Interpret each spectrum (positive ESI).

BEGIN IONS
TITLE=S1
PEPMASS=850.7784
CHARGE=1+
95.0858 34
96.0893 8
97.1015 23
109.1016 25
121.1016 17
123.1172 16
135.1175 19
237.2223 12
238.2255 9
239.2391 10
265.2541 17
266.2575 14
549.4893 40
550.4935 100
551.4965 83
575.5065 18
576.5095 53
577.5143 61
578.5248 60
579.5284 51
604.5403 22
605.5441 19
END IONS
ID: Ion formula probably C53H102NO6+. The selected precursor is its M+2 isotope peak. tR 1669 s.

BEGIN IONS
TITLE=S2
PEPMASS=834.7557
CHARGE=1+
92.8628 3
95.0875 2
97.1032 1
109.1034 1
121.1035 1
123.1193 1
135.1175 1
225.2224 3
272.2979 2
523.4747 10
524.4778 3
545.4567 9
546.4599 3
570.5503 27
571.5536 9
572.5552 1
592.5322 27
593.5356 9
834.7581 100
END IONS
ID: Ion formula probably C52H100NO6+. A better scan would help confirm this. tR 1666 s.

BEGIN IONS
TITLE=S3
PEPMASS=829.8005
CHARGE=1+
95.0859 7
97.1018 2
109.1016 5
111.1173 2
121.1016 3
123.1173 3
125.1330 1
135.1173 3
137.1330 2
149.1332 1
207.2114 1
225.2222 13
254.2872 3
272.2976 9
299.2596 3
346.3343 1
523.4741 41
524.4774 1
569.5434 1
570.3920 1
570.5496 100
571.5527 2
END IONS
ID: Fragments with one fitting formula: 109.1016 C8H13+, 95.0859 C7H11+. tR 1665 s.

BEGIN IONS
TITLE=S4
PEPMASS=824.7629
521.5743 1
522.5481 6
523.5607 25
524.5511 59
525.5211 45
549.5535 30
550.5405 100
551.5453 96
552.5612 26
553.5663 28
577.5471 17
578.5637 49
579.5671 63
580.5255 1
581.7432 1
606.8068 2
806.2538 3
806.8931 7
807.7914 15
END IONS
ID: Ion formula probably C51H100NO6+. The selected precursor is its M+2 isotope peak. tR 1670 s.

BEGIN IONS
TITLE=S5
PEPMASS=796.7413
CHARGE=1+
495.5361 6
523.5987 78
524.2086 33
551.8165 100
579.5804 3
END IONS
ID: Ion formula probably C49H98NO6+. Much of the strong signal is not assigned to this ion. tR 1668 s.

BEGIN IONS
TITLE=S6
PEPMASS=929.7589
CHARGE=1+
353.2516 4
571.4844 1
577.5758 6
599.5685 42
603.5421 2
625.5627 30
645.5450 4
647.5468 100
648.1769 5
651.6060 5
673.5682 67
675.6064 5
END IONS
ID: The ion is C59H102NaO6+. A better scan would help confirm this. tR 1663 s.

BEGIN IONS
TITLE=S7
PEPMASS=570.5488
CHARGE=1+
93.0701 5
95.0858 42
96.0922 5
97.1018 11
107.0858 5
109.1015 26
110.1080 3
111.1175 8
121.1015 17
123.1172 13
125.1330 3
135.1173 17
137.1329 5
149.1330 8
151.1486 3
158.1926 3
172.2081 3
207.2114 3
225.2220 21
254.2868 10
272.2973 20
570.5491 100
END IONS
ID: Fragments with one fitting formula: 151.1486 C11H19+, 149.1330 C11H17+, 137.1329 C10H17+, 135.1173 C10H15+, 125.1330 C9H17+, 123.1172 C9H15+, 121.1015 C9H13+, 111.1175 C8H15+, 109.1015 C8H13+, 107.0858 C8H11+, 97.1018 C7H13+, 95.0858 C7H11+, 93.0701 C7H9+. Ranked ion formulas (unconfirmed): C35H72NO4+ (79% of fragment height). tR 1669 s.

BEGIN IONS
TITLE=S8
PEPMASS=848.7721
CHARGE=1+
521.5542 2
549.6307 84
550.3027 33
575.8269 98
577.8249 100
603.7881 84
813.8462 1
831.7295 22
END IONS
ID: Ion formula probably C53H102NO6+. A better scan would help confirm this. Much of the strong signal is not assigned to this ion. tR 1666 s.

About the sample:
Sample origin: Homo sapiens
MS platform: LTQ Orbitrap Velos
Study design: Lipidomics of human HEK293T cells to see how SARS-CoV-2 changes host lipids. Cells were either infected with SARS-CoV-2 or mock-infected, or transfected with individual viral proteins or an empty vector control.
Time: 48 h
Strain: HEK293T
Material: cells
Treatment: viral protein S plasmid
Project: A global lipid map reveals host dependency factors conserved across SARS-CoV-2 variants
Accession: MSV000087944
